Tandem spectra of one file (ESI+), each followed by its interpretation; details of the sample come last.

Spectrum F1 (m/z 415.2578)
415.2592 [3] [C18H39O10+ precursor] 249.0677 [5] 231.0566 [4] 221.1437 [3] 216.1262 [10] 202.1090 [23] 177.1136 [22] [C8H17O4+ from *CCOCCOCCOCCO] 145.0500 [8] [C6H9O4+] 134.0913 [7] 133.0873 [95] [C6H13O3+ from *CCOCCOCCO] 131.0709 [3] 123.1181 [8] [C9H15+] 107.0710 [5] [C4H11O3+ from *OCCOCCO] 90.0655 [5] 89.0607 [100] [C4H9O2+ from *CCOCCO] 87.0453 [8] [C4H7O2+]
Annotation: Likely Nonaethylene glycol, OCCOCCOCCOCCOCCOCCOCCOCCOCCO (C18H38O10, [M+H]+). Class: Organooxygen compounds. tR 3.0 min.
Possible structures for C18H38O10 [M+H]+ (probability): Nonaethylene glycol, OCCOCCOCCOCCOCCOCCOCCOCCOCCO, p=0.79; other, p=0.21

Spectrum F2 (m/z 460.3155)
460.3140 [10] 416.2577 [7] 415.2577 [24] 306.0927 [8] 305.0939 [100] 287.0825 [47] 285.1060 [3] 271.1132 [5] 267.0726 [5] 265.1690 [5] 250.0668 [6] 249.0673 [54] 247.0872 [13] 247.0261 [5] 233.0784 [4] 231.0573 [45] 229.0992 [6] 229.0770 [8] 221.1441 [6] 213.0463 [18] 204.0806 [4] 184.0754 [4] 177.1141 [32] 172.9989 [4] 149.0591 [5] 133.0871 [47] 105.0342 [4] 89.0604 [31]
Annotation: Ion formula probably C20H46NO10+. A better scan would help confirm this. Some main peaks are unassigned, so the spectrum may be mixed. tR 3.0 min.

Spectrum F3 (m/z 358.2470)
341.2176 [3] 235.0888 [21] 233.0713 [5] 231.0555 [4] 217.0746 [9] 215.0595 [4] 215.0280 [3] 201.1266 [8] 199.0619 [4] 181.0531 [3] 177.1121 [5] [C8H17O4+] 164.0804 [6] 163.0771 [100] [C10H11O2+] 163.0372 [3] 156.1021 [5] [C8H14NO2+] 155.1189 [4] 149.0585 [5] 147.1025 [9] [C7H15O3+] 133.0873 [29] [C6H13O3+] 105.0344 [76] [C7H5O+] 103.0761 [43] [C5H11O2+] 95.0500 [4] 89.0611 [28] [C4H9O2+] 86.0997 [4]
Annotation: Tentatively COCCOCCOCCOCCOCCOCCOCCO (C15H32O8, [M+NH4]+). A better scan would help confirm this. tR 3.0 min.
Possible structures for C15H32O8 [M+NH4]+ (probability): COCCOCCOCCOCCOCCOCCOCCO, p=0.60; other, p=0.40

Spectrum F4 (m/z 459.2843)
249.1110 [7] [C14H17O4+] 234.0790 [4] 233.0809 [8] [C13H13O4+] 177.1138 [16] [C8H17O4+ from *CCOCCOCCOCCO] 177.0093 [4] 149.0613 [5] [C9H9O2+] 137.0602 [4] [C8H9O2+] 134.0897 [5] 133.0870 [76] [C6H13O3+ from *CCOCCOCCO] 107.0705 [4] [C4H11O3+ from *OCCOCCO] 90.0643 [7] 89.0603 [100] [C4H9O2+ from *CCOCCO] 87.0426 [6] [C4H7O2+]
Annotation: Likely decaethylene glycol, OCCOCCOCCOCCOCCOCCOCCOCCOCCOCCO (C20H42O11, [M+H]+). tR 3.1 min.
Possible structures for C20H42O11 [M+H]+ (probability): decaethylene glycol, OCCOCCOCCOCCOCCOCCOCCOCCOCCOCCO, p=0.89; other, p=0.11

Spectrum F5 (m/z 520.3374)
504.3162 [5] 503.3098 [14] [C22H47O12+ (loss of NH3)] 360.1975 [3] 342.1888 [3] 221.1394 [7] [C10H21O5+ from *CCOCCOCCOCCOCCO] 178.1188 [4] 177.1132 [35] [C8H17O4+ from *CCOCCOCCOCCO] 175.0968 [5] [C8H15O4+] 174.0942 [4] [C11H12NO+] 156.0823 [6] [C11H10N+] 134.0900 [5] 133.0872 [100] [C6H13O3+ from *CCOCCOCCO] 90.0646 [5] 89.0608 [79] [C4H9O2+ from *CCOCCO] 87.0453 [7] [C4H7O2+]
Annotation: Likely undecaethylene glycol, OCCOCCOCCOCCOCCOCCOCCOCCOCCOCCOCCO (C22H46O12, [M+NH4]+). Class: Organooxygen compounds. tR 3.2 min.
Possible structures for C22H46O12 [M+NH4]+ (probability): undecaethylene glycol, OCCOCCOCCOCCOCCOCCOCCOCCOCCOCCOCCO, p=0.84; other, p=0.16

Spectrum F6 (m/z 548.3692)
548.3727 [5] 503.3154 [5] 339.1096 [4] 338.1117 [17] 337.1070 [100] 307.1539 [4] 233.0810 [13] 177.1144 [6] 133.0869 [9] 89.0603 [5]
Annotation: Ion formula C24H54NO12+; adduct and structure open. A better scan would help confirm this. Some main peaks are unassigned, so the spectrum may be mixed. tR 3.2 min.

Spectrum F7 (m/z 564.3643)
564.3623 [4] [C24H54NO13+ precursor] 548.3398 [5] 547.3378 [20] [C24H51O13+ (loss of NH3)] 365.1381 [3] 337.1064 [5] 319.1079 [6] 265.1671 [4] 249.1146 [10] [C14H17O4+] 221.1409 [6] [C10H21O5+] 178.1163 [3] 177.1137 [37] [C8H17O4+] 175.0998 [4] 134.0908 [9] 133.0873 [100] [C6H13O3+] 131.0708 [5] [C6H11O3+] 90.0644 [3] 89.0609 [64] [C4H9O2+] 87.0456 [8] [C4H7O2+]
Annotation: [M+NH4]+ of C24H50O13; a weak lead is dodecaethylene glycol, OCCOCCOCCOCCOCCOCCOCCOCCOCCOCCOCCOCCO or something close to it. A better scan would help confirm this. tR 3.3 min.
Possible structures for C24H50O13 [M+NH4]+ (probability): dodecaethylene glycol, OCCOCCOCCOCCOCCOCCOCCOCCOCCOCCOCCOCCO, p=0.38; other, p=0.62

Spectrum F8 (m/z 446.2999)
446.3028 [7] [C19H44NO10+ precursor] 429.2686 [15] [C19H41O10+ (loss of NH3)] 277.1006 [15] 260.0918 [7] 259.0883 [20] 259.0323 [7] 233.0837 [20] 221.1405 [7] [C10H21O5+] 215.0283 [6] 194.1167 [10] [C11H16NO2+] 181.0523 [10] [C9H9O4+] 177.1112 [14] [C8H17O4+] 175.1006 [6] 148.1033 [9] 147.1030 [42] [C7H15O3+ from *CCOCCOCCOC] 133.0870 [97] [C6H13O3+] 104.0769 [6] 103.0761 [100] [C5H11O2+ from *CCOCCOC] 89.0602 [72] [C4H9O2+] 87.0441 [6] [C4H7O2+]
Annotation: Likely nonaethylene glycol monomethyl ether, COCCOCCOCCOCCOCCOCCOCCOCCOCCO (C19H40O10, [M+NH4]+). tR 3.3 min.
Possible structures for C19H40O10 [M+NH4]+ (probability): nonaethylene glycol monomethyl ether, COCCOCCOCCOCCOCCOCCOCCOCCOCCO, p=0.71; other, p=0.29

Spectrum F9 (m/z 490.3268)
474.3156 [6] 473.3036 [23] [C21H45O11+ (loss of NH3)] 399.0781 [8] 319.1094 [12] 301.1034 [16] 285.1350 [24] 268.0835 [8] 267.1595 [53] [C15H23O4+] 263.0807 [11] 247.0980 [18] [C14H15O4+] 245.0743 [11] 233.0809 [12] [C13H13O4+] 221.1431 [10] 219.1035 [58] [C13H15O3+] 201.0909 [9] [C13H13O2+] 189.0928 [6] [C12H13O2+] 177.1146 [23] [C8H17O4+] 151.0394 [8] [C8H7O3+] 148.1091 [6] 147.1027 [48] [C7H15O3+] 137.0641 [12] 134.0908 [9] 133.0877 [67] [C6H13O3+] 121.0286 [16] [C7H5O2+] 104.0792 [11] 103.0760 [100] [C5H11O2+] 89.0610 [80] [C4H9O2+] 59.0528 [6]
Annotation: Tentatively COCCOCCOCCOCCOCCOCCOCCOCCOCCOCCO (C21H44O11, [M+NH4]+). Class: Organooxygen compounds. tR 3.4 min.
Possible structures for C21H44O11 [M+NH4]+ (probability): COCCOCCOCCOCCOCCOCCOCCOCCOCCOCCO, p=0.51; other, p=0.49

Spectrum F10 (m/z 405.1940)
405.1890 [9] [C22H29O7+ precursor] 403.1997 [20] 285.0692 [5] 247.0882 [6] 233.0903 [7] 193.0863 [21] [C11H13O3+] 180.0783 [5] 175.0782 [7] [C11H11O2+] 168.0743 [12] 167.0713 [100] [C9H11O3+] 163.0786 [14] 161.0627 [7] 149.0607 [9] [C9H9O2+] 135.0789 [7] 131.0481 [7] [C9H7O+] 105.0376 [13] 103.0575 [7] 97.0665 [5] [C6H9O+]
Annotation: Ion formula probably C22H29O7+. A better scan would help confirm this. tR 3.5 min.

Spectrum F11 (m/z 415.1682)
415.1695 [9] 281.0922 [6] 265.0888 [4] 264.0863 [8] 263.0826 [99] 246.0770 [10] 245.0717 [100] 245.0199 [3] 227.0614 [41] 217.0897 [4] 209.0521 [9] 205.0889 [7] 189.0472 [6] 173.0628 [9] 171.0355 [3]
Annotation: Ion formula probably C30H23O2+. May be an in-source fragment. Some main peaks are unassigned, so the spectrum may be mixed. tR 3.6 min.

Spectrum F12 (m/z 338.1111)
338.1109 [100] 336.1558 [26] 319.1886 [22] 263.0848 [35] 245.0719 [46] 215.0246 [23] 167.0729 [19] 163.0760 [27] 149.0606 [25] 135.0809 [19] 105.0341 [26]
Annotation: Ion formula probably C18H18NaO5+. The selected precursor is its M+1 isotope peak. tR 3.6 min.

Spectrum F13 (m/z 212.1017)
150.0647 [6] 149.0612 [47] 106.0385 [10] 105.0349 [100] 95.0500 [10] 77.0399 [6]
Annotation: Tentatively 2-(2-Hydroxyethoxy)ethyl benzoate, O=C(OCCOCCO)c1ccccc1 (C11H14O4, [M+H]+). Class: Benzene and substituted derivatives. The selected precursor is its M+1 isotope peak. tR 3.7 min.

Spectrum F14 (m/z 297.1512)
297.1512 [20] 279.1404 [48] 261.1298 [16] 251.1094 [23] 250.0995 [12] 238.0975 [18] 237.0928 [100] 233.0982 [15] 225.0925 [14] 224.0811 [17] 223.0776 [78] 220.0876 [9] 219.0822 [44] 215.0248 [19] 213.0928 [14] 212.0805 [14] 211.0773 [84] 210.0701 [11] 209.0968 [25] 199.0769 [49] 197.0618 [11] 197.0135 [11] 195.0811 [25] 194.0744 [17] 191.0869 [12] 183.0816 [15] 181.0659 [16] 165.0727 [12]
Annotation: Reads as metal adduct ion. tR 3.8 min.

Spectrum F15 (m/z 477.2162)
298.1548 [18] 297.1516 [91] [C19H21O3+] 280.1442 [22] 279.1411 [100] [C19H19O2+] 267.1234 [15] [C14H19O5+] 265.1453 [4] [C15H21O4+] 262.1333 [4] 261.1298 [21] [C19H17O+] 251.1088 [13] [C17H15O2+] 250.1016 [5] 238.0970 [12] 237.0932 [43] [C16H13O2+] 233.0938 [5] 230.1041 [4] 229.0993 [32] 225.0944 [10] [C15H13O2+] 224.0780 [4] 223.0783 [31] [C15H11O2+] 219.0830 [4] [C16H11O+] 213.0935 [10] [C14H13O2+] 212.0819 [4] 211.0776 [25] [C14H11O2+] 199.0775 [12] [C13H11O2+] 197.0617 [6] [C13H9O2+] 184.0775 [13] 183.0932 [6] 130.0672 [5] 99.0806 [4] [C6H11O+]
Annotation: Ion C25H33O9+, likely [M+H]+ of C25H32O9; structure open. A better scan would help confirm this. tR 3.8 min.

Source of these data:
Organism or sample type: Homo sapiens
Acquired on: maXis
Preparation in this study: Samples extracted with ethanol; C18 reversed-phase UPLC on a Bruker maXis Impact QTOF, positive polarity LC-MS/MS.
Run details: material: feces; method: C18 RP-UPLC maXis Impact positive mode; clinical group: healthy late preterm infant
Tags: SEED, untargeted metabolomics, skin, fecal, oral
